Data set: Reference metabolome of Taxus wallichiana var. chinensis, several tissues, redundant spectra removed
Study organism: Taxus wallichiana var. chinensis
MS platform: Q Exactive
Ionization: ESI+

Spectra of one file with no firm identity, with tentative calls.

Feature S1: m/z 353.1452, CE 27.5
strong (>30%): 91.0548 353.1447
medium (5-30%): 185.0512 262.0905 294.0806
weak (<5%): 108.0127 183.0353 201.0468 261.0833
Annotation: C25H22P, seen as [M]+; assigned to Benzyltriphenylphosphonium, c1ccc(C[P+](c2ccccc2)(c2ccccc2)c2ccccc2)cc1.

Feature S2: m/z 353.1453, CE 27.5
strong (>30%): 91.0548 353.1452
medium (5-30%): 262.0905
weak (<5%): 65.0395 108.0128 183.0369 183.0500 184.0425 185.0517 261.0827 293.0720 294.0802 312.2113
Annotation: C25H22P, seen as [M]+; assigned to Benzyltriphenylphosphonium, c1ccc(C[P+](c2ccccc2)(c2ccccc2)c2ccccc2)cc1.

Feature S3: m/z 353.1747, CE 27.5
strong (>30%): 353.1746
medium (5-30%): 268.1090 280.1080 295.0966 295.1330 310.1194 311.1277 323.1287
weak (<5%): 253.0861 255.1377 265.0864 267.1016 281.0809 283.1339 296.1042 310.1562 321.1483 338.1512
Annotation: [M+H]+ of C22H24O4; best candidate, uncertain: Taxamairin B, COc1c(C(C)C)cc2c(=O)cc3c(cc2c1OC)C=CC(=O)C3(C)C.
Candidates for C22H24O4 [M+H]+, with the chance of each: Taxamairin B, COc1c(C(C)C)cc2c(=O)cc3c(cc2c1OC)C=CC(=O)C3(C)C (63%); not listed (37%)
Peak assignments: 353.1746 = C22H25O4+ (precursor); 338.1512 = C21H22O4+•; 323.1287 = C20H19O4+ (C2H6 lost); 321.1483 = C21H21O3+ (CH4O lost); 311.1277 = C19H19O4+ (C3H6 lost); 310.1562 = C20H22O3+•; 310.1194 = C19H18O4+•; 296.1042 = C18H16O4+•; 295.1330 = C19H19O3+ (C3H6O lost); 295.0966 = C18H15O4+ (C4H10 lost); 283.1339 = C18H19O3+ (C4H6O lost); 281.0809 = C17H13O4+ (C5H12 lost); 268.1090 = C17H16O3+•; 267.1016 = C17H15O3+ (C5H10O lost); 265.0864 = C17H13O3+ (C5H12O lost); 255.1377 = C17H19O2+ (C5H6O2 lost); 253.0861 = C16H13O3+ (C6H12O lost)

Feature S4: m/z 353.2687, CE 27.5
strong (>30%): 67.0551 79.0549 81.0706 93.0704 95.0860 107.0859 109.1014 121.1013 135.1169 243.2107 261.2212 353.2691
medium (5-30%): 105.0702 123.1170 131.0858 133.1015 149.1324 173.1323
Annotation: Tentatively the lipid MG 18:3 (C21H36O4, [M+H]+).
Peak assignments: 353.2691 = C21H37O4+ (precursor); 261.2212 = C18H29O+ (C3H8O3 lost); 243.2107 = C18H27+ (C3H10O4 lost); 173.1323 = C13H17+ (C8H20O4 lost); 149.1324 = C11H17+; 135.1169 = C10H15+; 133.1015 = C10H13+; 131.0858 = C10H11+; 123.1170 = C9H15+; 121.1013 = C9H13+; 109.1014 = C8H13+; 107.0859 = C8H11+; 105.0702 = C8H9+; 95.0860 = C7H11+; 93.0704 = C7H9+; 81.0706 = C6H9+; 79.0549 = C6H7+; 67.0551 = C5H7+

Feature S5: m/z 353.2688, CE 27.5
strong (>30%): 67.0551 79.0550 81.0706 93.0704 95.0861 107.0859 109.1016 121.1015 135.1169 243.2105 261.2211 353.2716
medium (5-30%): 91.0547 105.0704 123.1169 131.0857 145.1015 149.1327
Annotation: Tentatively the lipid MG 18:3 (C21H36O4, [M+H]+).
Peak assignments: 353.2716 = C21H37O4+ (precursor); 261.2211 = C18H29O+ (C3H8O3 lost); 243.2105 = C18H27+ (C3H10O4 lost); 149.1327 = C11H17+; 145.1015 = C11H13+; 135.1169 = C10H15+; 131.0857 = C10H11+; 123.1169 = C9H15+; 121.1015 = C9H13+; 109.1016 = C8H13+; 107.0859 = C8H11+; 105.0704 = C8H9+; 95.0861 = C7H11+; 93.0704 = C7H9+; 91.0547 = C7H7+; 81.0706 = C6H9+; 79.0550 = C6H7+; 67.0551 = C5H7+

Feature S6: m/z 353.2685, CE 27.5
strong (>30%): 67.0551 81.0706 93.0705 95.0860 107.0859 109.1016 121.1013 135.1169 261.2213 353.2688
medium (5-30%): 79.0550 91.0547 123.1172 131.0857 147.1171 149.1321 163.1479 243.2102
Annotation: Tentatively the lipid MG 18:3 (C21H36O4, [M+H]+).
Peak assignments: 353.2688 = C21H37O4+ (precursor); 261.2213 = C18H29O+ (C3H8O3 lost); 243.2102 = C18H27+ (C3H10O4 lost); 163.1479 = C12H19+ (C9H18O4 lost); 149.1321 = C11H17+; 147.1171 = C11H15+; 135.1169 = C10H15+; 131.0857 = C10H11+; 123.1172 = C9H15+; 121.1013 = C9H13+; 109.1016 = C8H13+; 107.0859 = C8H11+; 95.0860 = C7H11+; 93.0705 = C7H9+; 91.0547 = C7H7+; 81.0706 = C6H9+; 79.0550 = C6H7+; 67.0551 = C5H7+

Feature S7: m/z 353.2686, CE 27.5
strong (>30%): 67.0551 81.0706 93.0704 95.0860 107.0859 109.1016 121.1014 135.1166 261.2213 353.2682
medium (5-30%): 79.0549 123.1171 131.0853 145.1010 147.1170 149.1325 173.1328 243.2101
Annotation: Tentatively the lipid MG 18:3 (C21H36O4, [M+H]+).
Peak assignments: 353.2682 = C21H37O4+ (precursor); 261.2213 = C18H29O+ (C3H8O3 lost); 243.2101 = C18H27+ (C3H10O4 lost); 173.1328 = C13H17+ (C8H20O4 lost); 149.1325 = C11H17+; 147.1170 = C11H15+; 145.1010 = C11H13+; 135.1166 = C10H15+; 131.0853 = C10H11+; 123.1171 = C9H15+; 121.1014 = C9H13+; 109.1016 = C8H13+; 107.0859 = C8H11+; 95.0860 = C7H11+; 93.0704 = C7H9+; 81.0706 = C6H9+; 79.0549 = C6H7+; 67.0551 = C5H7+

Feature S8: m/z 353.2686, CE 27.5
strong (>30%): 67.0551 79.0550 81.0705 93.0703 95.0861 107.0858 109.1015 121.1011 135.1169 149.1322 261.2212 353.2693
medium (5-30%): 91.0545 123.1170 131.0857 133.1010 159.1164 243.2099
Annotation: Tentatively the lipid MG 18:3 (C21H36O4, [M+H]+).
Peak assignments: 353.2693 = C21H37O4+ (precursor); 261.2212 = C18H29O+ (C3H8O3 lost); 159.1164 = C12H15+ (C9H22O4 lost); 149.1322 = C11H17+; 135.1169 = C10H15+; 133.1010 = C10H13+; 131.0857 = C10H11+; 123.1170 = C9H15+; 121.1011 = C9H13+; 109.1015 = C8H13+; 107.0858 = C8H11+; 95.0861 = C7H11+; 93.0703 = C7H9+; 91.0545 = C7H7+; 81.0705 = C6H9+; 79.0550 = C6H7+; 67.0551 = C5H7+

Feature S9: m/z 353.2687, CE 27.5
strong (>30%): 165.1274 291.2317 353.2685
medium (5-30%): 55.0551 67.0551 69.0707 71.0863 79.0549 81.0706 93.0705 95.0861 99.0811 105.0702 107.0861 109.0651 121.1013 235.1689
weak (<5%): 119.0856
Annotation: Ion C21H37O4+, likely [M+H]+ of C21H36O4; structure open.
Candidates for C21H36O4 [M+H]+, with the chance of each: CCCCCc1cc(C)c(CCCCCCCCC(=O)OCCO)o1 (in silico) (10%); CCCCc1oc(CCCCCCCCC(=O)OCCO)c(C)c1C (in silico) (3%); not listed (87%)
Peak assignments: 353.2685 = C21H37O4+ (precursor); 291.2317 = C19H31O2+ (C2H6O2 lost); 235.1689 = C15H23O2+ (C6H14O2 lost); 165.1274 = C11H17O+ (C10H20O3 lost); 121.1013 = C9H13+; 119.0856 = C9H11+; 109.0651 = C7H9O+; 107.0861 = C8H11+; 105.0702 = C8H9+; 99.0811 = C6H11O+; 95.0861 = C7H11+; 93.0705 = C7H9+; 81.0706 = C6H9+; 79.0549 = C6H7+; 71.0863 = C5H11+; 69.0707 = C5H9+; 67.0551 = C5H7+; 55.0551 = C4H7+

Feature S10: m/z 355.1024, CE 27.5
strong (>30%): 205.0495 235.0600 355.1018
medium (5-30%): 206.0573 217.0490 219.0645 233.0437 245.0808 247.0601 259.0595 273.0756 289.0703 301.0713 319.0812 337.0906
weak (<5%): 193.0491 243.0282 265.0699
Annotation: [M+H]+ of C16H18O9; a weak lead is Biflorin, Cc1cc(=O)c2c(O)c(C3OC(CO)C(O)C(O)C3O)c(O)cc2o1 or something close to it.
Candidates for C16H18O9 [M+H]+, with the chance of each: Biflorin, Cc1cc(=O)c2c(O)c(C3OC(CO)C(O)C(O)C3O)c(O)cc2o1 (37%); Isobiflorin, Cc1cc(=O)c2c(O)cc(O)c(C3OC(CO)C(O)C(O)C3O)c2o1 (21%); not listed (42%)
Peak assignments: 355.1018 = C16H19O9+ (precursor); 319.0812 = C16H15O7+ (2 H2O lost); 301.0713 = C16H13O6+ (3 H2O lost); 289.0703 = C15H13O6+ (CH6O3 lost); 273.0756 = C15H13O5+ (CH6O4 lost); 265.0699 = C13H13O6+ (C3H6O3 lost); 259.0595 = C14H11O5+ (C2H8O4 lost); 247.0601 = C13H11O5+ (C3H8O4 lost); 245.0808 = C14H13O4+ (C2H6O5 lost); 243.0282 = C13H7O5+ (C3H12O4 lost); 235.0600 = C12H11O5+ (C4H8O4 lost); 233.0437 = C12H9O5+ (C4H10O4 lost); 219.0645 = C12H11O4+ (C4H8O5 lost); 217.0490 = C12H9O4+ (C4H10O5 lost); 206.0573 = C11H10O4+•; 205.0495 = C11H9O4+ (C5H10O5 lost); 193.0491 = C10H9O4+ (C6H10O5 lost)

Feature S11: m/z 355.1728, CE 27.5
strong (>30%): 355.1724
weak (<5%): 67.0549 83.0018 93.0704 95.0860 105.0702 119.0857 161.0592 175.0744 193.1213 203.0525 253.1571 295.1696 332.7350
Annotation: Ion C16H28NaO7+, likely [M+Na]+ of C16H28O7; structure open.
Candidates for C16H28O7 [M+Na]+, with the chance of each: C=CC(C)(O)CCC=C(C)COC1OC(CO)C(O)C(O)C1O (14%); 2,6-Fenchanediol 2-O-b-glucoside, CC1(C)C2CC(O)C(C)(C2)C1OC1OC(CO)C(O)C(O)C1O (9%); CC(C)=CCC=C(C)C(CO)OC1OC(CO)C(O)C(O)C1O (8%); Unshuoside A, C=CC(O)(CCC=C(C)C)COC1OC(CO)C(O)C(O)C1O (7%); not listed (62%)
Peak assignments: 355.1724 = C16H28NaO7+ (precursor); 203.0525 = C6H12NaO6+ (C10H16O lost); 161.0592 = C10H9O2+ (C6H19NaO5 lost); 119.0857 = C9H11+; 105.0702 = C8H9+; 95.0860 = C7H11+; 93.0704 = C7H9+; 67.0549 = C5H7+

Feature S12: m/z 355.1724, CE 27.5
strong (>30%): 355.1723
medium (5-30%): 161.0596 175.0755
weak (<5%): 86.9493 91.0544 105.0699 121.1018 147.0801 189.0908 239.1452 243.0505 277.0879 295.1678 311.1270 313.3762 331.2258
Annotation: By mass alone: 147.0801 C10H11O+, 105.0699 C8H9+, 91.0544 C7H7+. Commonly read as 91.0544 (benzyl or tropylium), though other structures fit. No confident formula. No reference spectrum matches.

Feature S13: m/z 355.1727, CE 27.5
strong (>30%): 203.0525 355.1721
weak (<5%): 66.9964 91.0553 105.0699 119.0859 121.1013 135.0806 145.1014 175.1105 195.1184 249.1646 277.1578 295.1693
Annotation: Candidate ion formulas, none certain: C22H27O2S+ (76% of fragment height). Assuming C22H27O2S+: main product ions: 295.1693 C20H23O2+, 203.0525 C12H11OS+. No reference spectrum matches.

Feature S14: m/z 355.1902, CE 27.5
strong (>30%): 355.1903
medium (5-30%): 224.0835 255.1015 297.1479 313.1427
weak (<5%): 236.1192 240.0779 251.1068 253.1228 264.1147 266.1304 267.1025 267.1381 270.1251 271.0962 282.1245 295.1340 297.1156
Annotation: Ion C22H27O4+, likely [M+H]+ of C22H26O4; structure open.
Candidates for C22H26O4 [M+H]+, with the chance of each: COc1c(C(C)C)cc2cc3c(c(C)c2c1OC)C=C(O)C(=O)C3(C)C (24%); COc1c(C(C)C)cc2c(c1OC)C=C1C=CC(=O)C(C)(C)C1CC2=O (in silico) (8%); not listed (68%)
Peak assignments: 355.1903 = C22H27O4+ (precursor); 297.1479 = C19H21O3+ (C3H6O lost); 295.1340 = C19H19O3+ (C3H8O lost); 282.1245 = C18H18O3+•; 271.0962 = C16H15O4+ (C6H12 lost); 270.1251 = C17H18O3+•; 267.1381 = C18H19O2+ (C4H8O2 lost); 267.1025 = C17H15O3+ (C5H12O lost); 266.1304 = C18H18O2+•; 264.1147 = C18H16O2+•; 255.1015 = C16H15O3+ (C6H12O lost); 253.1228 = C17H17O2+ (C5H10O2 lost); 251.1068 = C17H15O2+ (C5H12O2 lost); 240.0779 = C15H12O3+•; 236.1192 = C17H16O+•; 224.0835 = C15H12O2+•

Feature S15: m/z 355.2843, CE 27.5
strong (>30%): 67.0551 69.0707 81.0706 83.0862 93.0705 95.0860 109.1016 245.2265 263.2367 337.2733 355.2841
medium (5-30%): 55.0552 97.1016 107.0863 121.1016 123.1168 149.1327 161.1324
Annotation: Ion C21H39O4+, likely [M+H]+ of C21H38O4; structure open.
Peak assignments: 355.2841 = C21H39O4+ (precursor); 337.2733 = C21H37O3+ (H2O lost); 263.2367 = C18H31O+ (C3H8O3 lost); 245.2265 = C18H29+ (C3H10O4 lost); 161.1324 = C12H17+ (C9H22O4 lost); 149.1327 = C11H17+; 123.1168 = C9H15+; 121.1016 = C9H13+; 109.1016 = C8H13+; 107.0863 = C8H11+; 97.1016 = C7H13+; 95.0860 = C7H11+; 93.0705 = C7H9+; 83.0862 = C6H11+; 81.0706 = C6H9+; 69.0707 = C5H9+; 67.0551 = C5H7+; 55.0552 = C4H7+

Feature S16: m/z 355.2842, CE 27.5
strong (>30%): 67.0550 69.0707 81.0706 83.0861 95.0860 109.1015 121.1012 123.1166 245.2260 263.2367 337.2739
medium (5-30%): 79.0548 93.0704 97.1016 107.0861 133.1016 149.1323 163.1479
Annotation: Ion C21H39O4+, likely [M+H]+ of C21H38O4; structure open.
Peak assignments: 337.2739 = C21H37O3+ (H2O lost); 263.2367 = C18H31O+ (C3H8O3 lost); 245.2260 = C18H29+ (C3H10O4 lost); 163.1479 = C12H19+ (C9H20O4 lost); 149.1323 = C11H17+; 133.1016 = C10H13+; 123.1166 = C9H15+; 121.1012 = C9H13+; 109.1015 = C8H13+; 107.0861 = C8H11+; 97.1016 = C7H13+; 95.0860 = C7H11+; 93.0704 = C7H9+; 83.0861 = C6H11+; 81.0706 = C6H9+; 79.0548 = C6H7+; 69.0707 = C5H9+; 67.0550 = C5H7+

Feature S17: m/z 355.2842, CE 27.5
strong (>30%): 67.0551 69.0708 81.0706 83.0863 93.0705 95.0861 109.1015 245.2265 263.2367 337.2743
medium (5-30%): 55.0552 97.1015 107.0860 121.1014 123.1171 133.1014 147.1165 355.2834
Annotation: Ion C21H39O4+, likely [M+H]+ of C21H38O4; structure open.
Peak assignments: 355.2834 = C21H39O4+ (precursor); 337.2743 = C21H37O3+ (H2O lost); 263.2367 = C18H31O+ (C3H8O3 lost); 245.2265 = C18H29+ (C3H10O4 lost); 147.1165 = C11H15+; 133.1014 = C10H13+; 123.1171 = C9H15+; 121.1014 = C9H13+; 109.1015 = C8H13+; 107.0860 = C8H11+; 97.1015 = C7H13+; 95.0861 = C7H11+; 93.0705 = C7H9+; 83.0863 = C6H11+; 81.0706 = C6H9+; 69.0708 = C5H9+; 67.0551 = C5H7+; 55.0552 = C4H7+

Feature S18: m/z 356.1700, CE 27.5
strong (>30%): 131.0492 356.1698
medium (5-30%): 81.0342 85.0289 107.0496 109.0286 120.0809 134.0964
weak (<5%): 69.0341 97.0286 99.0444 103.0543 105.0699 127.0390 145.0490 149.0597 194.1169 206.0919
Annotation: Ion C17H26NO7+, likely [M+H]+ of C17H25NO7; structure open.
Peak assignments: 356.1698 = C17H26NO7+ (precursor); 134.0964 = C9H12N+; 131.0492 = C9H7O+; 127.0390 = C6H7O3+; 120.0809 = C8H10N+; 109.0286 = C6H5O2+; 107.0496 = C7H7O+; 103.0543 = C8H7+; 85.0289 = C4H5O2+; 81.0342 = C5H5O+; 69.0341 = C4H5O+

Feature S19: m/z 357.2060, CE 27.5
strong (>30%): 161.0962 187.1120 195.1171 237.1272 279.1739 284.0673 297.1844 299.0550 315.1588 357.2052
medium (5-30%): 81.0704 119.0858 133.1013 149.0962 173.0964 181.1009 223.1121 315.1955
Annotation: Ion formula probably C22H29O4+.
Peak assignments: 357.2052 = C22H29O4+ (precursor); 315.1955 = C20H27O3+ (C2H2O lost); 315.1588 = C19H23O4+ (C3H6 lost); 297.1844 = C20H25O2+ (C2H4O2 lost); 279.1739 = C20H23O+ (C2H6O3 lost); 237.1272 = C17H17O+ (C5H12O3 lost); 223.1121 = C16H15O+ (C6H14O3 lost); 195.1171 = C15H15+ (C7H14O4 lost); 187.1120 = C13H15O+ (C9H14O3 lost); 181.1009 = C14H13+ (C8H16O4 lost); 173.0964 = C12H13O+ (C10H16O3 lost); 161.0962 = C11H13O+ (C11H16O3 lost); 149.0962 = C10H13O+; 133.1013 = C10H13+; 119.0858 = C9H11+; 81.0704 = C6H9+

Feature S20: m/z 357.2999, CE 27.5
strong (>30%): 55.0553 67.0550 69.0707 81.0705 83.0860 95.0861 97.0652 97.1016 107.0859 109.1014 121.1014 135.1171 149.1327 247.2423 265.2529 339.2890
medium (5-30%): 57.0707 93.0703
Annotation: Tentatively the lipid MG 18:1 (C21H40O4, [M+H]+).
Peak assignments: 339.2890 = C21H39O3+ (H2O lost); 265.2529 = C18H33O+ (C3H8O3 lost); 247.2423 = C18H31+ (C3H10O4 lost); 149.1327 = C11H17+; 135.1171 = C10H15+; 121.1014 = C9H13+; 109.1014 = C8H13+; 107.0859 = C8H11+; 97.1016 = C7H13+; 97.0652 = C6H9O+; 95.0861 = C7H11+; 93.0703 = C7H9+; 83.0860 = C6H11+; 81.0705 = C6H9+; 69.0707 = C5H9+; 67.0550 = C5H7+; 57.0707 = C4H9+

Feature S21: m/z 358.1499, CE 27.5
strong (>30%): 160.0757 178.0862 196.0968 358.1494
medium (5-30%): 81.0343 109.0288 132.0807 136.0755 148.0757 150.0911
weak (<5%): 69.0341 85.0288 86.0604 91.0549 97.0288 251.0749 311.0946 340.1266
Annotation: Ion C16H24NO8+, likely [M+H]+ of C16H23NO8; structure open.
Peak assignments: 358.1494 = C16H24NO8+ (precursor); 196.0968 = C10H14NO3+ (C6H10O5 lost); 178.0862 = C10H12NO2+ (C6H12O6 lost); 160.0757 = C10H10NO+ (C6H14O7 lost); 150.0911 = C9H12NO+; 148.0757 = C9H10NO+; 136.0755 = C8H10NO+; 132.0807 = C9H10N+; 109.0288 = C6H5O2+; 86.0604 = C4H8NO+; 85.0288 = C4H5O2+; 81.0343 = C5H5O+; 69.0341 = C4H5O+

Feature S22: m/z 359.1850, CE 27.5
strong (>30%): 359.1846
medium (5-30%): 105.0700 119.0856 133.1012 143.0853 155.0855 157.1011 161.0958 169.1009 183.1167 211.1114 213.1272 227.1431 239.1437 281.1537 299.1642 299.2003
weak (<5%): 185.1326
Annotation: Losses from the precursor: C2H4O2 to 299.1642, C5H8O4 to 227.1431, C6H10O4 to 213.1272. Candidate ion formulas, none certain: C21H27O5+ (92% of fragment height). Assuming C21H27O5+: fragments: 299.1642 C19H23O3+, 281.1537 C19H21O2+, 239.1437 C17H19O+, 227.1431 C16H19O+, 213.1272 C15H17O+, 211.1114 C15H15O+, 185.1326 C14H17+, 183.1167 C14H15+, 169.1009 C13H13+, 161.0958 C11H13O+, 157.1011 C12H13+, 155.0855 C12H11+, 143.0853 C11H11+, 133.1012 C10H13+, 119.0856 C9H11+, 105.0700 C8H9+. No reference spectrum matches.

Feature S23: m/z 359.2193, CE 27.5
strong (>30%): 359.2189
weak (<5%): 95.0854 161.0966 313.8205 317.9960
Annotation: Ion C20H32NaO4+, likely [M+Na]+ of C20H32O4; structure open.
Peak assignments: 359.2189 = C20H32NaO4+ (precursor); 161.0966 = C11H13O+ (C9H19NaO3 lost); 95.0854 = C7H11+

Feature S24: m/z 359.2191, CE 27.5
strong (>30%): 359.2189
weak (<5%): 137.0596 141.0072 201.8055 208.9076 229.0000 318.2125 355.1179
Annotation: Ion formula probably C20H32NaO4+.

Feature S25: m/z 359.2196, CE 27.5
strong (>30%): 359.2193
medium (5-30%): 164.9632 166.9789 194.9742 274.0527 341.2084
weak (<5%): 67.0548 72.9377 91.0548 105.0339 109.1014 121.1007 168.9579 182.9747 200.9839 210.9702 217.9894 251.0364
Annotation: Ion C20H32NaO4+, likely [M+Na]+ of C20H32O4; structure open.
